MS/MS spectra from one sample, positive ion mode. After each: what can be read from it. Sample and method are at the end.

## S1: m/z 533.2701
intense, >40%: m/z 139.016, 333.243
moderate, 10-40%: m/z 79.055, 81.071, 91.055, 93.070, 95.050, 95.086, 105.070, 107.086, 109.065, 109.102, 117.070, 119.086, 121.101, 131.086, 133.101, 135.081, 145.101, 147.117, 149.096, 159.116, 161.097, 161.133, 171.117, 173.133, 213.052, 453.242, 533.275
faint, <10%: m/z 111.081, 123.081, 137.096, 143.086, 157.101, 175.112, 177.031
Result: Fragments with one fitting formula: 173.133 C13H17+, 171.117 C13H15+, 161.133 C12H17+, 149.096 C10H13O+, 147.117 C11H15+, 143.086 C11H11+, 137.096 C9H13O+, 135.081 C9H11O+, 131.086 C10H11+, 123.081 C8H11O+, 119.086 C9H11+, 117.070 C9H9+, 111.081 C7H11O+, 109.102 C8H13+, 109.065 C7H9O+, 107.086 C8H11+, 105.070 C8H9+, 95.086 C7H11+, 95.050 C6H7O+, 93.070 C7H9+, 91.055 C7H7+. Retention time: 9.5 min.

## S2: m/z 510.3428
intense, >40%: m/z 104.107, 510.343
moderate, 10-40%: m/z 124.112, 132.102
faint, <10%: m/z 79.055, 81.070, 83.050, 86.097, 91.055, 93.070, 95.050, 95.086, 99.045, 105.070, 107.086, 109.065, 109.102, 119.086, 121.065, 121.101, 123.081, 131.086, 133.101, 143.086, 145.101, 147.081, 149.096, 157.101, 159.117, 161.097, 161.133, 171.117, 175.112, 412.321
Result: Likely LDGCC 18:4, CCC=CCC=CCC=CCC=CCCCCC(=O)OCC(O)COC(OCC[N+](C)(C)C)C(=O)[O-] or a close isomer (C28H47NO7, [M+H]+). Confidence 0.75. Retention time: 9.7 min.
Assigned peaks: 79.055: C6H7+; 81.070: C6H9+; 83.050: C5H7O+; 86.097: C5H12N+; 93.070: C7H9+; 95.050: C6H7O+; 95.086: C7H11+; 104.107: C5H14NO+; 105.070: C8H9+; 107.086: C8H11+; 109.065: C7H9O+; 109.102: C8H13+; 119.086: C9H11+; 124.112: C8H14N+; 131.086: C10H11+; 132.102: C6H14NO2+; 149.096: C10H13O+; 412.321: C27H42NO2+ (CH6O5 lost); 510.343: C28H48NO7+ precursor

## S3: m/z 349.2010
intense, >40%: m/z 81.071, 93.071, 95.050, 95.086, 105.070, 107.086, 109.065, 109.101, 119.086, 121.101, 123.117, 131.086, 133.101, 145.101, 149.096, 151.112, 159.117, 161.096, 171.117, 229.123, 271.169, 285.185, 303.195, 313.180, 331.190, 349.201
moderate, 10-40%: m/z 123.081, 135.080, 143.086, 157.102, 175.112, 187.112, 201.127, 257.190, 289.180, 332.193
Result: Likely formula C20H28O5 ([M+H]+, ion C20H29O5+). Confidence 0.92. Retention time: 9.5 min.
Assigned peaks: 81.071: C6H9+; 93.071: C7H9+; 95.050: C6H7O+; 95.086: C7H11+; 105.070: C8H9+; 107.086: C8H11+; 109.065: C7H9O+; 109.101: C8H13+; 119.086: C9H11+; 123.081: C8H11O+; 123.117: C9H15+; 131.086: C10H11+; 135.080: C9H11O+; 143.086: C11H11+; 149.096: C10H13O+; 151.112: C10H15O+; 171.117: C13H15+; 175.112: C12H15O+; 187.112: C13H15O+; 201.127: C14H17O+; 229.123: C15H17O2+; 257.190: C18H25O+ (C2H4O4 lost); 271.169: C18H23O2+ (C2H6O3 lost); 285.185: C19H25O2+ (CH2O2 + H2O lost); 289.180: C18H25O3+ (C2H4O2 lost); 303.195: C19H27O3+ (CH2O2 lost); 349.201: C20H29O5+ precursor
Candidates for C20H28O5 [M+H]+, with the chance of each: Tricholomalide A, C=C1COC2C3C(=O)CC(C(C)C)C3(C)CC3OC(=O)CC3(C)C12O 0.15; CC(C)C12C=C3C(O)CC4C5(C)CCC(OC5=O)C4(C)C3(CC1)OO2 0.03; something else 0.82

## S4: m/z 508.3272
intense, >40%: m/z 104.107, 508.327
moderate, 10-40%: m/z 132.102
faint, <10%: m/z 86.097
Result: Tentatively CCC=CCC=CCC=CCC=CCC=CCC(=O)OCC(O)COC(OCC[N+](C)(C)C)C(=O)[O-] or a related isomer (C28H45NO7, [M+H]+). Confidence 0.69. Retention time: 9.5 min.
Assigned peaks: 104.107: C5H14NO+; 132.102: C6H14NO2+; 508.327: C28H46NO7+ precursor
Candidates for C28H45NO7 [M+H]+, with the chance of each: CCC=CCC=CCC=CCC=CCC=CCC(=O)OCC(O)COC(OCC[N+](C)(C)C)C(=O)[O-] 0.69; something else 0.31

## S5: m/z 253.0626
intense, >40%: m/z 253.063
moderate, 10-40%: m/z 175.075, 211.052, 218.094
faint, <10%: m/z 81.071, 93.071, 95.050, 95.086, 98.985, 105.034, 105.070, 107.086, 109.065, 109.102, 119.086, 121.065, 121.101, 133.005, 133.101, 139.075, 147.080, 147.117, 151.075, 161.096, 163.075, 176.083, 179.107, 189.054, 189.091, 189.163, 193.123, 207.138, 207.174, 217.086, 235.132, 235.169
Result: Losses from the precursor: HCl to 217.086, C2H2O to 211.052. Fragments with one fitting formula: 121.065 C8H9O+, 119.086 C9H11+, 109.102 C8H13+, 109.065 C7H9O+, 107.086 C8H11+, 105.070 C8H9+, 95.086 C7H11+, 95.050 C6H7O+, 93.071 C7H9+. Candidate ion formulas, none certain: C13H14ClO3+ (80% of fragment height). Retention time: 9.4 min.

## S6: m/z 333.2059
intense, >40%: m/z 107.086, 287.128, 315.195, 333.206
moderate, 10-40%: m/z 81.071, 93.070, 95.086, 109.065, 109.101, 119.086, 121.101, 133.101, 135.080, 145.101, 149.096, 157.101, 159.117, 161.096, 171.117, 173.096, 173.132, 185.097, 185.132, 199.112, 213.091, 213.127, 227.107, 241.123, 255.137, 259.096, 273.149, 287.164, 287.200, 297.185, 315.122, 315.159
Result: Ion formula C20H29O4+; adduct and structure open. Confidence 1.00. Retention time: 9.5 min.
Assigned peaks: 81.071: C6H9+; 93.070: C7H9+; 95.086: C7H11+; 107.086: C8H11+; 109.065: C7H9O+; 109.101: C8H13+; 119.086: C9H11+; 135.080: C9H11O+; 149.096: C10H13O+; 171.117: C13H15+; 173.132: C13H17+; 185.097: C13H13O+; 185.132: C14H17+; 199.112: C14H15O+; 213.127: C15H17O+; 273.149: C17H21O3+ (C3H8O lost); 287.200: C19H27O2+ (CH2O2 lost); 297.185: C20H25O2+ (2 H2O lost); 315.195: C20H27O3+ (H2O lost); 333.206: C20H29O4+ precursor

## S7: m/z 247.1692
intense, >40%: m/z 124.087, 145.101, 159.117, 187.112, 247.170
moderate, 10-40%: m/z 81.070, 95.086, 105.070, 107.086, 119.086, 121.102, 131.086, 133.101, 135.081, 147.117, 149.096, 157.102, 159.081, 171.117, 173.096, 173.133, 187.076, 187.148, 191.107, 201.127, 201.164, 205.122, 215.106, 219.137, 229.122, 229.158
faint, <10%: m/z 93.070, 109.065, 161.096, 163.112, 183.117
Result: Ion formula C16H23O2+; adduct and structure open. Confidence 1.00. Retention time: 9.5 min.
Assigned peaks: 81.070: C6H9+; 93.070: C7H9+; 95.086: C7H11+; 105.070: C8H9+; 107.086: C8H11+; 109.065: C7H9O+; 119.086: C9H11+; 131.086: C10H11+; 135.081: C9H11O+; 147.117: C11H15+; 149.096: C10H13O+ (C6H10O lost); 159.081: C11H11O+ (C5H12O lost); 163.112: C11H15O+ (C5H8O lost); 171.117: C13H15+ (C3H8O2 lost); 173.133: C13H17+ (C3H6O2 lost); 183.117: C14H15+ (C2H8O2 lost); 187.112: C13H15O+ (C3H8O lost); 187.148: C14H19+ (C2H4O2 lost); 191.107: C12H15O2+ (C4H8 lost); 201.127: C14H17O+ (C2H6O lost); 201.164: C15H21+ (CH2O2 lost); 205.122: C13H17O2+ (C3H6 lost); 247.170: C16H23O2+ precursor

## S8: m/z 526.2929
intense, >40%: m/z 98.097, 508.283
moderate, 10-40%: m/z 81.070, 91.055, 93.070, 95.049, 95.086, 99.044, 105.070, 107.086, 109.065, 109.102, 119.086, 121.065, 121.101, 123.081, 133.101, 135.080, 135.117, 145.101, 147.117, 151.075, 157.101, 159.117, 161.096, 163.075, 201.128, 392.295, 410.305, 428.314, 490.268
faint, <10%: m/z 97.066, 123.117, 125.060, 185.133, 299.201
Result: Ion formula probably C27H45NO7P+. This scan alone may not settle the call. Confidence 0.89. Retention time: 9.3 min.
Assigned peaks: 81.070: C6H9+; 91.055: C7H7+; 93.070: C7H9+; 95.049: C6H7O+; 95.086: C7H11+; 97.066: C6H9O+; 98.097: C6H12N+; 99.044: C5H7O2+; 105.070: C8H9+; 107.086: C8H11+; 109.065: C7H9O+; 109.102: C8H13+; 119.086: C9H11+; 121.065: C8H9O+; 123.081: C8H11O+; 123.117: C9H15+; 125.060: C7H9O2+; 135.080: C9H11O+; 135.117: C10H15+; 147.117: C11H15+; 151.075: C9H11O2+; 163.075: C10H11O2+; 185.133: C14H17+; 201.128: C14H17O+; 299.201: C20H27O2+; 508.283: C27H43NO6P+ (H2O lost)

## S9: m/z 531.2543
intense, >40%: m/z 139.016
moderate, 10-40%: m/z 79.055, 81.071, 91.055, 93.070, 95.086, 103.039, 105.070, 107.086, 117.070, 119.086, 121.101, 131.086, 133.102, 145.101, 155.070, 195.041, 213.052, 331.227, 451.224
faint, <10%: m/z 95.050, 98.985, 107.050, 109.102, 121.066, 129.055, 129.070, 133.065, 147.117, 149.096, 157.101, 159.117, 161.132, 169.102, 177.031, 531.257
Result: Fragments with one fitting formula: 169.102 C13H13+, 155.070 C8H11O3+, 149.096 C10H13O+, 147.117 C11H15+, 133.065 C9H9O+, 131.086 C10H11+, 129.070 C10H9+, 129.055 C6H9O3+, 119.086 C9H11+, 117.070 C9H9+, 109.102 C8H13+, 107.086 C8H11+, 107.050 C7H7O+, 105.070 C8H9+, 103.039 C4H7O3+, 95.086 C7H11+, 95.050 C6H7O+, 93.070 C7H9+, 91.055 C7H7+. Retention time: 9.4 min.

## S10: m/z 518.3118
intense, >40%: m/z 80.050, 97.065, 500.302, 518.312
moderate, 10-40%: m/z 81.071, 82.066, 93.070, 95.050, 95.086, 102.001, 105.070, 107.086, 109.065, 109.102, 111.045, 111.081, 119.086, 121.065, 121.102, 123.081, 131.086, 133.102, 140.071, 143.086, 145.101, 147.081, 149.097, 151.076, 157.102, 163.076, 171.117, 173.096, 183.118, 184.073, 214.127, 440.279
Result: Losses from the precursor: H2O to 500.302. Candidate ion formulas, none certain: C29H44NO7+ (81% of fragment height). The first would be C29H43NO7 as [M+H]+. Assuming C29H44NO7+: peaks explained: 500.302 C29H42NO6+, 183.118 C14H15+, 171.117 C13H15+, 163.076 C10H11O2+, 151.076 C9H11O2+, 149.097 C10H13O+, 147.081 C10H11O+, 143.086 C11H11+, 140.071 C7H10NO2+, 131.086 C10H11+, 123.081 C8H11O+, 121.065 C8H9O+, 119.086 C9H11+, 111.081 C7H11O+, 111.045 C6H7O2+, 109.102 C8H13+, 109.065 C7H9O+, 107.086 C8H11+, 105.070 C8H9+, 97.065 C6H9O+, 95.086 C7H11+, 95.050 C6H7O+, 93.070 C7H9+, 82.066 C5H8N+, 81.071 C6H9+, 80.050 C5H6N+. Retention time: 9.4 min.

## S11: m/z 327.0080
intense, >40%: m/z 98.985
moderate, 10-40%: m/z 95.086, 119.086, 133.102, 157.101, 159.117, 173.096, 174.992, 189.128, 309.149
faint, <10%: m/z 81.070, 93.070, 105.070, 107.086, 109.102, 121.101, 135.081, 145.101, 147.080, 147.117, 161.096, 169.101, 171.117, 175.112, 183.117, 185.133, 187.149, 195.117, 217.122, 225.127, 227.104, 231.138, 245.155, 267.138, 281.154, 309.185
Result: Ion formula C9H19Cl3O4P+; adduct and structure open. This scan alone may not settle the call. Retention time: 9.3 min.

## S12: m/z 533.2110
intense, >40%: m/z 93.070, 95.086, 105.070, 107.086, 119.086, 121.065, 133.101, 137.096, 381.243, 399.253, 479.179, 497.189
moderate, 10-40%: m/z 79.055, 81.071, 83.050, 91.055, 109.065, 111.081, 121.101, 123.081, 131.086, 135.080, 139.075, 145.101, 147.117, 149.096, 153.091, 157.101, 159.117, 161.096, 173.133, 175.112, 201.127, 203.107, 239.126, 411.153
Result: Fragments with one fitting formula: 173.133 C13H17+, 149.096 C10H13O+, 147.117 C11H15+, 137.096 C9H13O+, 135.080 C9H11O+, 131.086 C10H11+, 123.081 C8H11O+, 121.065 C8H9O+, 119.086 C9H11+, 111.081 C7H11O+, 109.065 C7H9O+, 107.086 C8H11+, 105.070 C8H9+, 95.086 C7H11+, 93.070 C7H9+, 91.055 C7H7+, 83.050 C5H7O+, 81.071 C6H9+, 79.055 C6H7+. Retention time: 9.6 min.

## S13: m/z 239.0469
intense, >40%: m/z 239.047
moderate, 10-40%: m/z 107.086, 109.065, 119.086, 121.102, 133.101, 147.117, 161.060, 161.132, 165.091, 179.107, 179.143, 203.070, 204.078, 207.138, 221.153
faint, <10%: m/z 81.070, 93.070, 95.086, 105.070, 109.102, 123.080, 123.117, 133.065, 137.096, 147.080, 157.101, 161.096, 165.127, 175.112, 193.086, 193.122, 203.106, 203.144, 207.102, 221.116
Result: Losses from the precursor: HCl to 203.070. Fragments with one fitting formula: 147.080 C10H11O+, 123.080 C8H11O+, 119.086 C9H11+, 109.065 C7H9O+, 107.086 C8H11+, 105.070 C8H9+, 95.086 C7H11+, 93.070 C7H9+, 81.070 C6H9+. Retention time: 9.3 min.

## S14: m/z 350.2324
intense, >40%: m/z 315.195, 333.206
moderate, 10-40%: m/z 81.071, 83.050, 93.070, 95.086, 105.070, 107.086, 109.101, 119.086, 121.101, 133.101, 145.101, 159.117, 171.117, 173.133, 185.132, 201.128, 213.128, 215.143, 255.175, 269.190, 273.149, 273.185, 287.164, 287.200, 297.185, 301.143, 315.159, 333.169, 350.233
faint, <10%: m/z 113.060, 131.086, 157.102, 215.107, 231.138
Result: Likely formula C20H28O4 ([M+NH4]+, ion C20H32NO4+). Confidence 0.99. Retention time: 9.5 min.
Assigned peaks: 81.071: C6H9+; 83.050: C5H7O+; 93.070: C7H9+; 95.086: C7H11+; 105.070: C8H9+; 107.086: C8H11+; 109.101: C8H13+; 113.060: C6H9O2+; 119.086: C9H11+; 131.086: C10H11+; 171.117: C13H15+; 173.133: C13H17+; 185.132: C14H17+; 201.128: C14H17O+; 215.143: C15H19O+; 231.138: C15H19O2+; 255.175: C18H23O+ (C2H9NO3 lost); 269.190: C19H25O+ (CH7NO3 lost); 273.149: C17H21O3+ (C3H11NO lost); 273.185: C18H25O2+ (C2H7NO2 lost); 287.164: C18H23O3+ (C2H9NO lost); 287.200: C19H27O2+ (CH5NO2 lost); 297.185: C20H25O2+ (2 H2O + NH3 lost); 333.206: C20H29O4+ (NH3 lost); 350.233: C20H32NO4+ precursor

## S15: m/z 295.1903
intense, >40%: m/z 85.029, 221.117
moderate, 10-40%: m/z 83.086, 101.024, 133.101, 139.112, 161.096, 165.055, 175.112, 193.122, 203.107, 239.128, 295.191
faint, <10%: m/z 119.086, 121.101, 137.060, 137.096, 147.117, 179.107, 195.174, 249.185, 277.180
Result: Likely formula C17H26O4 ([M+H]+, ion C17H27O4+). Confidence 0.87. Retention time: 9.6 min.
Assigned peaks: 83.086: C6H11+; 85.029: C4H5O2+; 101.024: C4H5O3+; 119.086: C9H11+; 137.060: C8H9O2+; 137.096: C9H13O+; 139.112: C9H15O+; 147.117: C11H15+; 165.055: C9H9O3+; 175.112: C12H15O+; 179.107: C11H15O2+; 193.122: C12H17O2+; 195.174: C13H23O+; 221.117: C13H17O3+ (C4H10O lost); 239.128: C13H19O4+ (C4H8 lost); 249.185: C16H25O2+ (CH2O2 lost); 295.191: C17H27O4+ precursor

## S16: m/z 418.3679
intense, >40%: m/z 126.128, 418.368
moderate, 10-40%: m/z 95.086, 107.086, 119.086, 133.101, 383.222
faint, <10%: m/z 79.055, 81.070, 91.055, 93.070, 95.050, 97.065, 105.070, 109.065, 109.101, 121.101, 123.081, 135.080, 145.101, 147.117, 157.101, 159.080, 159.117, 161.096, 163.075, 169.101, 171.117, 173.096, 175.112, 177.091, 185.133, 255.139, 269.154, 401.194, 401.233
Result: Ion formula probably C27H48NO2+. Confidence 0.88. Retention time: 9.6 min.
Assigned peaks: 79.055: C6H7+; 81.070: C6H9+; 91.055: C7H7+; 93.070: C7H9+; 95.050: C6H7O+; 95.086: C7H11+; 97.065: C6H9O+; 105.070: C8H9+; 107.086: C8H11+; 109.065: C7H9O+; 109.101: C8H13+; 119.086: C9H11+; 123.081: C8H11O+; 126.128: C8H16N+; 135.080: C9H11O+; 147.117: C11H15+; 159.080: C11H11O+; 163.075: C10H11O2+; 169.101: C13H13+; 171.117: C13H15+; 175.112: C12H15O+; 177.091: C11H13O2+; 185.133: C14H17+; 418.368: C27H48NO2+ precursor

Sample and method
Source given for the study: environmental samples
Instrument: Q Exactive
Study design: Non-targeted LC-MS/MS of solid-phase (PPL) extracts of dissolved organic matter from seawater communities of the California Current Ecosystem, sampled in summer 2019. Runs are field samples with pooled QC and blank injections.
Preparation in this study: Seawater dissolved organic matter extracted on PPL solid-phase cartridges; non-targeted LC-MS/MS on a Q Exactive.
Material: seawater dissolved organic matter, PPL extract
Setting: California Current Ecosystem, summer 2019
Extract: PPL solid-phase extraction
Data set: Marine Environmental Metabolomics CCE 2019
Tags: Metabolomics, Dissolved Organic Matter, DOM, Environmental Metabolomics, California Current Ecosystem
